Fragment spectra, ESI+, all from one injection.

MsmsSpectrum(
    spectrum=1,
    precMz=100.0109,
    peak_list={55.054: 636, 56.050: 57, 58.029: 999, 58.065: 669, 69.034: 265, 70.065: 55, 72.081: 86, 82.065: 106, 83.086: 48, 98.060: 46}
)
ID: Unknown. Observed at 14.6 min.

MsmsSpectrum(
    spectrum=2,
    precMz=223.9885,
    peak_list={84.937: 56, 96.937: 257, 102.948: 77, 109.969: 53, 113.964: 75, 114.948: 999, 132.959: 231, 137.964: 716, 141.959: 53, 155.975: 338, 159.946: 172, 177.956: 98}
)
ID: Reads as inorganic or metal-containing ion. Estimated probability 0.80. Observed at 14.4 min.

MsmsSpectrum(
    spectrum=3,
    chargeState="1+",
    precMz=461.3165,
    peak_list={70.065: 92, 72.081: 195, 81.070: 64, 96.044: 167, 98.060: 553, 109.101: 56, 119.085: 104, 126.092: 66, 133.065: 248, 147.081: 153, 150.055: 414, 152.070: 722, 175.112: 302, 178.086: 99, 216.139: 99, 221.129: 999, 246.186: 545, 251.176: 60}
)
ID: Ranked ion formulas (unconfirmed): C30H41N2O2+, score 0.86. The first would be C30H40N2O2 as [M+H]+. Assuming C30H41N2O2+: peaks explained: 251.176 C14H23N2O2+, 246.186 C16H24NO+, 221.129 C12H17N2O2+, 216.139 C14H18NO+, 178.086 C10H12NO2+, 175.112 C12H15O+, 152.070 C8H10NO2+, 150.055 C8H8NO2+, 147.081 C10H11O+, 133.065 C9H9O+, 126.092 C7H12NO+, 119.085 C9H11+, 109.101 C8H13+, 98.060 C5H8NO+, 96.044 C5H6NO+, 81.070 C6H9+, 72.081 C4H10N+, 70.065 C4H8N+. Observed at 14.1 min.

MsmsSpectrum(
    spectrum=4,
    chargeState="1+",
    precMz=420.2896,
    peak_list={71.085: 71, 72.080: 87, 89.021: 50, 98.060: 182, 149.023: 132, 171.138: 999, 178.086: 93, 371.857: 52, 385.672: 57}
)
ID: Ranked ion formulas (unconfirmed): C28H38NO2+, score 0.88. Assuming C28H38NO2+: fragment formulas: 178.086 C10H12NO2+, 171.138 C10H19O2+, 98.060 C5H8NO+, 72.080 C4H10N+, 71.085 C5H11+. Observed at 14.8 min.

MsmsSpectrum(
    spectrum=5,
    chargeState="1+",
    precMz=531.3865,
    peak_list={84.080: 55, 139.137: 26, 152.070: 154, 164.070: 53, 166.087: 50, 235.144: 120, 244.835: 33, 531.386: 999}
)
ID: Small ions: 166.087 C9H12NO2+, 152.070 C8H10NO2+, 84.080 C5H10N+. Observed at 14.4 min.

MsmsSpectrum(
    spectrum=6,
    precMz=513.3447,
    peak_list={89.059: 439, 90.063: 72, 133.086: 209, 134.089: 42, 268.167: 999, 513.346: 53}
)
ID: Tentative composition C32H46N2NaO2+. This ion alone may not settle the call. Estimated probability 0.72. Observed at 14.8 min.
Assigned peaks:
268.167: C16H23NNaO+
513.346: C32H46N2NaO2+ precursor

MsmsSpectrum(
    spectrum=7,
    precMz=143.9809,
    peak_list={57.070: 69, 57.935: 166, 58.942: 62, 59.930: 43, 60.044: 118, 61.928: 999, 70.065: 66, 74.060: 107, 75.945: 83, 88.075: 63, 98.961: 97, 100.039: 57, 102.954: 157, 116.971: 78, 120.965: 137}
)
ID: Reads as inorganic or metal-containing ion. Estimated probability 0.80. Observed at 15.3 min.

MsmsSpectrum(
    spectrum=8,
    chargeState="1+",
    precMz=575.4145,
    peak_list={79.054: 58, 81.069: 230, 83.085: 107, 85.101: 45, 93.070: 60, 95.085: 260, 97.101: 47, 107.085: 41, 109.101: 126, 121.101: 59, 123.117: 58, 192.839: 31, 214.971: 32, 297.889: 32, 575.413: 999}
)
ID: Ranked ion formulas (unconfirmed): C31H59O9+, score 0.75. The first would be C31H58O9 as [M+H]+. Assuming C31H59O9+: fragments: 123.117 C9H15+, 121.101 C9H13+, 109.101 C8H13+, 107.085 C8H11+, 97.101 C7H13+, 95.085 C7H11+, 93.070 C7H9+, 85.101 C6H13+, 83.085 C6H11+, 81.069 C6H9+, 79.054 C6H7+. Observed at 14.3 min.

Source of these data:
Organism or sample type: Piper
Instrument: Orbitrap ID-X
Study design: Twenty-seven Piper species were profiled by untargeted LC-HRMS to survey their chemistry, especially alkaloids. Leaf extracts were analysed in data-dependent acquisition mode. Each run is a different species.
Preparation in this study: Leaf tissue extracted with ethanol/water (75:25); LC-HRMS on Orbitrap ID-X, dd-MS2 acquisition, 1 uL injection.
Method: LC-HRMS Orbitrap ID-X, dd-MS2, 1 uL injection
Extract: ethanol/water 75:25
Material: leaf
Title: Piper Plants LC-HRMS Screening
Accession: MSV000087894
